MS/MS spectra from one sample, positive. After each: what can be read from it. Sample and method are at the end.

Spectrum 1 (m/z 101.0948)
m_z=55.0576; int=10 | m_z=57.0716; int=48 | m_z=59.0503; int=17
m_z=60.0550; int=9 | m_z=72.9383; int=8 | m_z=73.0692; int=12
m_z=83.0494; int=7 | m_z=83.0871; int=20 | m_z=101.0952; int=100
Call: Likely formula C6H12O ([M+H]+, ion C6H13O+). Observed at 10.2 min.
Chance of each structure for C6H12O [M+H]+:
2-Methylpentanal, CCCC(C)C=O: 0.10
1-ethyl-2-methylcyclopropan-1-ol, CCC1(O)CC1C: 0.10
n-Butyl vinyl ether, C=COCCCC: 0.10
1,2,3-trimethylcyclopropan-1-ol, CC1C(C)C1(C)O: 0.09
4-methylpentanal, CC(C)CCC=O: 0.05
none of these: 0.56
Peak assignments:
m/z 57.0716 C4H9+
m/z 59.0503 C3H7O+
m/z 83.0871 C6H11+
m/z 101.0952 C6H13O+ (precursor)

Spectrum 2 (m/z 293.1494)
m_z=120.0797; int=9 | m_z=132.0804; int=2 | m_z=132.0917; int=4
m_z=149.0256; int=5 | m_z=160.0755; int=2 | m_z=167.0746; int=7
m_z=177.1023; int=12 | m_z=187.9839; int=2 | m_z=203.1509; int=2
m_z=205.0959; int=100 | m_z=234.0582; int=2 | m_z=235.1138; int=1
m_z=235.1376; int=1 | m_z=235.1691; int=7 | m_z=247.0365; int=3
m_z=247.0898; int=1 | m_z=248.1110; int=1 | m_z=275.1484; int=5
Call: Ion formula probably C15H21N2O4+. Observed at 10.2 min.
Peak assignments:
m/z 120.0797 C8H10N+
m/z 177.1023 C10H13N2O+
m/z 205.0959 C11H13N2O2+

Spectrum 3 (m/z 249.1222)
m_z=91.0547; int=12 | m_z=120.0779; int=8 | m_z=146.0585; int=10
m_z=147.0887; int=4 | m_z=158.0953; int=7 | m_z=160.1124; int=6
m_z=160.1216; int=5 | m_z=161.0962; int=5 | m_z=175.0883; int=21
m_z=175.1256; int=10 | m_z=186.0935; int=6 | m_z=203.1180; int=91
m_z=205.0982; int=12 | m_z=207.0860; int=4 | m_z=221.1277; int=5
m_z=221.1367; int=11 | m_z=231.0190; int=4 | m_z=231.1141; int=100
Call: Probably not a sample metabolite as such: calcium adduct ion, CaC9H23NO4+. Observed at 10.4 min.

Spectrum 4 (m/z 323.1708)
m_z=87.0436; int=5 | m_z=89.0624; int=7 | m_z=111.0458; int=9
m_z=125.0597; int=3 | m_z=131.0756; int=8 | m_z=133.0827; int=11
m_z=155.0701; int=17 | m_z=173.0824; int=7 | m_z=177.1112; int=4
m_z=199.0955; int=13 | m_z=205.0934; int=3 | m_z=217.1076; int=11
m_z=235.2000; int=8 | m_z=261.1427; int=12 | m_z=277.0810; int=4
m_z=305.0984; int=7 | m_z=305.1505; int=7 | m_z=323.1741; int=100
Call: Ion formula probably C14H27O8+. Observed at 10.4 min.

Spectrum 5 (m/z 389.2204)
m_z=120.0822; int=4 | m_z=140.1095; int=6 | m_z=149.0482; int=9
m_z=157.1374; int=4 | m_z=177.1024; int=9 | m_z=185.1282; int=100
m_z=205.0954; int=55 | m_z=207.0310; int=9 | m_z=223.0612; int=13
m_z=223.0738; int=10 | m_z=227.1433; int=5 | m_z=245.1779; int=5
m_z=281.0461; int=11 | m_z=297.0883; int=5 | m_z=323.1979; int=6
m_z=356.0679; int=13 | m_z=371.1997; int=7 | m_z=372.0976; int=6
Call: Ion formula probably C20H29N4O4+. Observed at 10.5 min.
Peak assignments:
m/z 120.0822 C8H10N+
m/z 177.1024 C10H13N2O+
m/z 185.1282 C9H17N2O2+
m/z 223.0738 C10H11N2O4+
m/z 227.1433 C16H19O+
m/z 323.1979 C17H27N2O4+

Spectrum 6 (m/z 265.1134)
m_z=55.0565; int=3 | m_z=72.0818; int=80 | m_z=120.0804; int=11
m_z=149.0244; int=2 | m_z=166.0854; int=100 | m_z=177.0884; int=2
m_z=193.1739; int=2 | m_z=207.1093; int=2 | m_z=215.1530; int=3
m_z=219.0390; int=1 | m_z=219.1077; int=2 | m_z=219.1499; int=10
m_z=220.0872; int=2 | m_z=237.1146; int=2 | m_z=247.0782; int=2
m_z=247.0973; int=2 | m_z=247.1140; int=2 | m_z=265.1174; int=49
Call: Likely formula C11H18N2O4 ([M+Na]+, ion C11H18N2NaO4+). This ion alone may not settle the call. Observed at 10.5 min.
Peak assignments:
m/z 72.0818 C4H10N+
m/z 265.1174 C11H18N2NaO4+ (precursor)

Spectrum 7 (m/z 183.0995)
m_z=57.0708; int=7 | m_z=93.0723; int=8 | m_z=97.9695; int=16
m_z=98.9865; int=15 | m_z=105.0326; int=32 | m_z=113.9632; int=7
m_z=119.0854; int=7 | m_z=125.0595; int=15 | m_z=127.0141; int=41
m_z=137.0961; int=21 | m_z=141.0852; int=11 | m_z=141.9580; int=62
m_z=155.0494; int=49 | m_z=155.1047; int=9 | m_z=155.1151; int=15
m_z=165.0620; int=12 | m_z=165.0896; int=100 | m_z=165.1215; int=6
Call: Ion formula probably C10H15O3+. The call may need more than this one scan. Observed at 10.5 min.

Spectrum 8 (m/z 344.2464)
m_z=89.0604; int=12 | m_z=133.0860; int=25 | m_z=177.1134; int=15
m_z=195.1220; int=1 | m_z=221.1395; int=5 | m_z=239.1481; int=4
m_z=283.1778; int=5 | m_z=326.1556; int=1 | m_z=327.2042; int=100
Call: Ion formula probably C17H32N3O4+. The selected precursor is its M+2 isotope peak. Observed at 11.0 min.

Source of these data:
Organism: Aspergillus sydowii
Acquired on: TripleTOF 5600
Study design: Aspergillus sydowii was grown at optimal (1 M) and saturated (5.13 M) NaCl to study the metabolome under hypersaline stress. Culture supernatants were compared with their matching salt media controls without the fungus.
Preparation in this study: Cell-free supernatant lyophilized, extracted with cold acetone, resuspended in water:acetonitrile 95:5. Phenyl-Hexyl nanoLC, TripleTOF 5600+ ESI positive, data-dependent acquisition.
Material: culture supernatant
Treatment: 5.13 M NaCl
Method: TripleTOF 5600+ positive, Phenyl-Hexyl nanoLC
Strain: EXF-12860
Time: 4 days
Study: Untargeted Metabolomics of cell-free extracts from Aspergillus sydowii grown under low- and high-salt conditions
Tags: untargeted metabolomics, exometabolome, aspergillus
